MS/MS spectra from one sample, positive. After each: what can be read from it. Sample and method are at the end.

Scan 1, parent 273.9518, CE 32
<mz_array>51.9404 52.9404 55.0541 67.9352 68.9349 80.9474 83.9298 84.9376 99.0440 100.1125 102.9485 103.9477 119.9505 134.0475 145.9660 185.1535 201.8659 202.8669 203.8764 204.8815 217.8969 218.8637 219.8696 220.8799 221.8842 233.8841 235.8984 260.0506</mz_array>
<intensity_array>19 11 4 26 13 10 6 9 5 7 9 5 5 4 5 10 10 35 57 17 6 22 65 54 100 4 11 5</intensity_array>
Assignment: Likely inorganic or metal-containing ion. RT = 1155 s

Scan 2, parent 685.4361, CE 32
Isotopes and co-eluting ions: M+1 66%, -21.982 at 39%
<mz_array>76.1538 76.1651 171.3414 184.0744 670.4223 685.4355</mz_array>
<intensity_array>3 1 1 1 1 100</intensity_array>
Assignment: The ion is C42H63NaO4P+. Another ion of the same compound would help confirm this. RT = 1155 s

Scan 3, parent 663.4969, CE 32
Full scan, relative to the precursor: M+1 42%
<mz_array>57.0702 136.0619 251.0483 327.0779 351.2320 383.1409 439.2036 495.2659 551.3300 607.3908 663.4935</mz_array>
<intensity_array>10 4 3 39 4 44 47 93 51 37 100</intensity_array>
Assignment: Ion formula probably C41H68NaO5+. This scan alone may not settle the call. Much of the strong signal is not assigned to this ion. RT = 1155 s

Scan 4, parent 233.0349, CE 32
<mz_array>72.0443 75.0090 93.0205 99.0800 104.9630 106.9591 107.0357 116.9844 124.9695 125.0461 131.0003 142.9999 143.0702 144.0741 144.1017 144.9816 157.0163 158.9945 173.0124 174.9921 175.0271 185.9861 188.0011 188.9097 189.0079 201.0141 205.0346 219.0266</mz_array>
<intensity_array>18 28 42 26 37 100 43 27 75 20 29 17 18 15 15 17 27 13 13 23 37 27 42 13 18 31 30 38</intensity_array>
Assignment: Low-mass fragments fit 107.0357 C4H3N4+, 72.0443 C3H6NO+. The spectrum may be mixed. RT = 1156 s

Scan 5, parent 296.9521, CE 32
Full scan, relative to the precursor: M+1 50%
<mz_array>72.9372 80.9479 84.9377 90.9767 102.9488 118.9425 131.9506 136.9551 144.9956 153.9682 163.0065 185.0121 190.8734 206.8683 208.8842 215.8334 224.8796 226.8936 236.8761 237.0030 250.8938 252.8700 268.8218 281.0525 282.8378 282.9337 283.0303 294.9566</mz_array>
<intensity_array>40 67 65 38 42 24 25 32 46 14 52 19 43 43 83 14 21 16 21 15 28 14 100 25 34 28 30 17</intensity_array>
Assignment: Likely inorganic or metal-containing ion. RT = 1156 s

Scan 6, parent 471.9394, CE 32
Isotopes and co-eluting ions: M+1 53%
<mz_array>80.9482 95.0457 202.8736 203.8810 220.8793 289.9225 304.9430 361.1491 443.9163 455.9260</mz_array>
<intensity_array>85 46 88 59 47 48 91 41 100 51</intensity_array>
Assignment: Likely inorganic or metal-containing ion. RT = 1156 s

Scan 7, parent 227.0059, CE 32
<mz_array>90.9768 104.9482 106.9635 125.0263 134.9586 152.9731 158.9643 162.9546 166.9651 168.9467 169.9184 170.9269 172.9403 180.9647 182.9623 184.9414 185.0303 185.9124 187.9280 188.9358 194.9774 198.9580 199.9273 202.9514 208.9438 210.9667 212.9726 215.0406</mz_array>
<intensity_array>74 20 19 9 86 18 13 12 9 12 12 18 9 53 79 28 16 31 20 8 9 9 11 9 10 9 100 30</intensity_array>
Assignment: Likely inorganic or metal-containing ion. The spectrum may be mixed. RT = 1157 s

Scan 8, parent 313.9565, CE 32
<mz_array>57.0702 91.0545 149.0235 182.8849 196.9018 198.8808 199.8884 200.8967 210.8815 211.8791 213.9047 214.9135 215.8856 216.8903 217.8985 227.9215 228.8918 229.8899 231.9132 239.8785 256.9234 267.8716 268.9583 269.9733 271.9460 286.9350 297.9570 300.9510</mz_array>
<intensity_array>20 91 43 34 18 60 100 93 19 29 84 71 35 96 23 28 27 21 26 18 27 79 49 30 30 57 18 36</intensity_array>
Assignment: Likely inorganic or metal-containing ion. RT = 1157 s

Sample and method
Organism: Homo sapiens
Acquired on: Thermo Q Exactive HF-X Orbitrap
Run details: material: seminal plasma; clinical group: low semen quality; birth outcome: Not-live birth; seminal quality: LSQ; chromatography: Reversed phase; Acquity UPLC HSS T3 C18 (100 x 2.1mm, 1.8um)
Data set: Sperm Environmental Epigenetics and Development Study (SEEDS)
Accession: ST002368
